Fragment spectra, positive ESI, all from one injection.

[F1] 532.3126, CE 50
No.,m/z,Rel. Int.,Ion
1,144.1016,5,C7H14NO2+
2,113.0234,6,C5H5O3+
3,100.0756,6,C5H10NO+
4,97.1014,19,C7H13+
5,95.0855,4,C7H11+
6,85.0286,100,C4H5O2+
7,83.0855,11,C6H11+
8,69.0700,12,C5H9+
9,69.0335,10,C4H5O+
10,55.0542,9,C4H7+
Assignment: Ion formula probably C26H46NO10+. This scan alone may not settle the call. Confidence 0.72.

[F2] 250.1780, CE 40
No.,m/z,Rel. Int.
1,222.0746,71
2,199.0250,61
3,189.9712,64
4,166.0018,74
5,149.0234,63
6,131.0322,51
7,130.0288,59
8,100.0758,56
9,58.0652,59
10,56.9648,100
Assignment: Fragments with one fitting formula: 100.0758 C5H10NO+, 58.0652 C3H8N+.

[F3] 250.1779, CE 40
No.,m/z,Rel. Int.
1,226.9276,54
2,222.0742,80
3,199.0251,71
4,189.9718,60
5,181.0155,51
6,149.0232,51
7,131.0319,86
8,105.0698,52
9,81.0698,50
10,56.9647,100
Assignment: Fragments with one fitting formula: 81.0698 C6H9+.

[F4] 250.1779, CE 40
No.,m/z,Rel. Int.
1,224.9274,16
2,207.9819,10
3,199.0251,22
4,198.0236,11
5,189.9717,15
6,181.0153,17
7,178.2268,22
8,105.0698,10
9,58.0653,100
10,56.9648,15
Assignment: Fragments with one fitting formula: 58.0653 C3H8N+.

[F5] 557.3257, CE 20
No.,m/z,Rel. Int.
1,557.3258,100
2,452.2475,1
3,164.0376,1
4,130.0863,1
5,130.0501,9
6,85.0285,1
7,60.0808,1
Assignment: Candidate ion formulas, none certain: C28H49N2O7S+ 0.17. Fragments with one fitting formula: 130.0863 C6H12NO2+, 130.0501 C5H8NO3+, 85.0285 C4H5O2+, 60.0808 C3H10N+.

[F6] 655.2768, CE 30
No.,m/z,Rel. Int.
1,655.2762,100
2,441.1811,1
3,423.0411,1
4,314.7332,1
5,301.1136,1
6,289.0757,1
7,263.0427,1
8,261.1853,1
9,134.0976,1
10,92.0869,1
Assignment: Ion formula probably C36H39N4O8+.

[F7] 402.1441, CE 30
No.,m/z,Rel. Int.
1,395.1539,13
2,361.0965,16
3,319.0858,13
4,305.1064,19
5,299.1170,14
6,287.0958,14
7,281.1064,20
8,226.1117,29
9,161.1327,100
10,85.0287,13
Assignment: Losses from the precursor: C6H8O6 to 226.1117. Fragments with one fitting formula: 161.1327 C12H17+, 85.0287 C4H5O2+.

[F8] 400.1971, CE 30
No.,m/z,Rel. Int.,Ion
1,359.1186,3,
2,322.1325,3,
3,299.1171,9,
4,207.1379,4,
5,182.0866,3,
6,162.1359,3,
7,161.1326,100,C12H17+
8,158.0449,3,
9,141.0183,10,C6H5O4+
10,85.0286,4,
Assignment: [M+NH4]+ of C19H26O8; a weak lead is CC(C)Cc1ccc(C(C)C(=O)OC2OC(C(=O)O)C(O)C(O)C2O)cc1 or something close to it. Likely class: Organooxygen compounds. Confidence 0.67.
Possible structures for C19H26O8 [M+NH4]+ (probability): CC(C)Cc1ccc(C(C)C(=O)OC2OC(C(=O)O)C(O)C(O)C2O)cc1, p=67% | something else, p=33%

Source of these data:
Study organism: Homo sapiens
Dataset: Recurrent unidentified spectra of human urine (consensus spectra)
